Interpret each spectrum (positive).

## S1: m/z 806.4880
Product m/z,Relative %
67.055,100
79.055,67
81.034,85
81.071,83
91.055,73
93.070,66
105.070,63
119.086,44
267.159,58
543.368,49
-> Low-mass fragments fit 119.086 C9H11+, 105.070 C8H9+, 93.070 C7H9+, 91.055 C7H7+, 81.071 C6H9+, 81.034 C5H5O+, 79.055 C6H7+, 67.055 C5H7+. Formula: undetermined. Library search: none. CE 27.5.

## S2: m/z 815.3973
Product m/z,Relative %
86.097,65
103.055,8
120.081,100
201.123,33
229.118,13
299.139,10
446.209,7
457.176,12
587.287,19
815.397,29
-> Low-mass fragments fit 120.081 C8H10N+, 103.055 C8H7+, 86.097 C5H12N+. Formula: undetermined. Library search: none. CE 27.5.

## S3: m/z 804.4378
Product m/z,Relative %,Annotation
67.055,55,C5H7+
79.055,28,C6H7+
81.071,26,C6H9+
93.070,24,C7H9+
109.102,38,C8H13+
163.112,28,C11H15O+
229.144,44,C12H21O4+
283.154,100,C15H23O5+
437.254,34,C24H37O7+
607.347,28,C33H51O10+
-> Ion formula probably C39H66NO16+. CE 27.5.

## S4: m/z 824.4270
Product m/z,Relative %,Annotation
67.055,29,C5H7+
79.055,27,C6H7+
81.034,35,C5H5O+
93.070,31,C7H9+
135.117,31,C10H15+
193.122,23,C12H17O2+
211.133,22,C12H19O3+
255.159,79,C14H23O4+
447.274,49,C26H39O6+
465.285,100,C26H41O7+
-> Ion C38H66NO18+, likely [M+NH4]+ of C38H62O18; structure open. CE 27.5.

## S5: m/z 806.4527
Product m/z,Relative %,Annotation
67.055,100,C5H7+
79.055,50,C6H7+
81.034,87,C5H5O+
81.071,54,C6H9+
91.055,50,C7H7+
109.102,65,C8H13+
193.122,62,C12H17O2+
211.133,80,C12H19O3+
229.143,57,C12H21O4+
285.170,67,C15H25O5+
-> Ion formula probably C39H68NO16+. CE 27.5.

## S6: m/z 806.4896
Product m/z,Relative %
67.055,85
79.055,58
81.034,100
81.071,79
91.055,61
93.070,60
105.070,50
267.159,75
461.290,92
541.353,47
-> Low-mass fragments fit 105.070 C8H9+, 93.070 C7H9+, 91.055 C7H7+, 81.071 C6H9+, 81.034 C5H5O+, 79.055 C6H7+. Formula: undetermined. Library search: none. CE 27.5.

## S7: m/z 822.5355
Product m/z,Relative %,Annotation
67.055,46,C5H7+
69.071,25,C5H9+
79.055,35,C6H7+
81.071,43,C6H9+
93.070,37,C7H9+
95.086,26,C7H11+
291.195,100,C18H27O3+
335.258,72,C21H35O3+
365.232,60,C21H33O5+
625.446,77,C39H61O6+
-> Ion C45H76NO12+, likely [M+NH4]+ of C45H72O12; structure open. CE 27.5.

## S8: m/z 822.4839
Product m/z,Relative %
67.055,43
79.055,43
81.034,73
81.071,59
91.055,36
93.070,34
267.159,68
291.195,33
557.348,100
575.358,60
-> Low-mass fragments fit 93.070 C7H9+, 91.055 C7H7+, 81.071 C6H9+, 81.034 C5H5O+, 79.055 C6H7+. Formula: undetermined. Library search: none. CE 27.5.

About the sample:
Source given for the study: Causonis japonica
Acquired on: Q Exactive
Title: Reference metabolome of Causonis japonica, several tissues, redundant spectra removed
